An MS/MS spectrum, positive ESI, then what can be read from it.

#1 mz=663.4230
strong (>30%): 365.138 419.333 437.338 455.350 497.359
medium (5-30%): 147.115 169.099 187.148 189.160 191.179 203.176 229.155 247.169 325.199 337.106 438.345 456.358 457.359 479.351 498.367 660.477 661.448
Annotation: Tentative composition C41H59O7+. It comes off at 7.1 min.
Peak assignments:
m/z 147.115 C11H15+
m/z 169.099 C13H13+
m/z 191.179 C14H23+
m/z 325.199 C18H29O5+
m/z 419.333 C23H47O6+
m/z 437.338 C30H45O2+
m/z 438.345 C30H46O2+•
m/z 455.350 C30H47O3+
m/z 456.358 C30H48O3+•
m/z 497.359 C32H49O4+
m/z 498.367 C32H50O4+•
Chance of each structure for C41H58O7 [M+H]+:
COc1ccc(C=CC(=O)OC2CC3(C(=O)O)CCC4(C)C(=CCC5C6(C)CCC(O)C(C)(C)C6CCC54C)C3CC2(C)C)cc1OC (0.07)
CC1(C)CCC2(C(=O)OCc3ccccc3)CCC3(C)C(=CCC4C5(C)CC(OC(=O)CCC(=O)O)C(O)C(C)(C)C5CCC43C)C2C1 (0.03)
not listed (0.90)

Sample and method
Organism: Homo sapiens
Acquired on: maXis
Material: feces
Dataset: Danone fermentation study
Keywords: fecal, fermentation, fermented foods
Accession: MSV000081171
